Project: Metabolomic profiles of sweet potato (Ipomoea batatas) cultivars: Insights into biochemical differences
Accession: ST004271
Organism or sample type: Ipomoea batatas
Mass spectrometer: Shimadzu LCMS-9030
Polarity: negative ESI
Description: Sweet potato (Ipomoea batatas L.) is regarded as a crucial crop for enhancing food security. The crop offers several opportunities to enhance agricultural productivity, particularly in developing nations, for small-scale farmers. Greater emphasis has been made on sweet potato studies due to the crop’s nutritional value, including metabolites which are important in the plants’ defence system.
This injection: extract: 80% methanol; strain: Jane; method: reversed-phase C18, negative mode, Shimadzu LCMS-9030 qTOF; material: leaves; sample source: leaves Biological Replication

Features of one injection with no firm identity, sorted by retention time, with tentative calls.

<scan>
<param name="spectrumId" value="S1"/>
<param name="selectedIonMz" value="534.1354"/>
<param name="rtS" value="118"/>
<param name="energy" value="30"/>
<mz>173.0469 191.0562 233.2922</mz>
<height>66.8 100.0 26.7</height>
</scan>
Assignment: C25H25O13-; most likely C25H26O13 as [M-H]-. No structure assigned. The selected precursor is its M+1 isotope peak. (p = 0.77)

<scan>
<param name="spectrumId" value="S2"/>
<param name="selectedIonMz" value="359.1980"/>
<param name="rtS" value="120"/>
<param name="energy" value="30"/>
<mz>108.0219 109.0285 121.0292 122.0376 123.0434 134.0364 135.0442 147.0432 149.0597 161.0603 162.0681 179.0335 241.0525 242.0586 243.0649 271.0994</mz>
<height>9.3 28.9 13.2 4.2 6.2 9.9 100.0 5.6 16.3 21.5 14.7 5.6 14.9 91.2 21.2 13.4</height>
<ion>"" "C6H5O2-" "C7H5O2-" "" "" "" "C8H7O2-" "" "C9H9O2-" "C10H9O2- (loss of C10H18N2O2)" "C10H10O2-•" "" "" "C14H10O4-•" "C14H11O4- (loss of C6H16N2)" ""</ion>
</scan>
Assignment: C20H27N2O4-; most likely C20H28N2O4 as [M-H]-. No structure assigned. (p = 0.70) The spectrum may be mixed.

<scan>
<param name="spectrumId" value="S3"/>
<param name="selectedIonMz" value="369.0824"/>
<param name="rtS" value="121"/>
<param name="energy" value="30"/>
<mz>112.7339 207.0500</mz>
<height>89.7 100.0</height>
<ion>"" "C7H11O7- (loss of C9H6O3)"</ion>
</scan>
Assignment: Ion formula C16H17O10-; adduct and structure open. This scan alone may not settle the call. (p = 0.95)
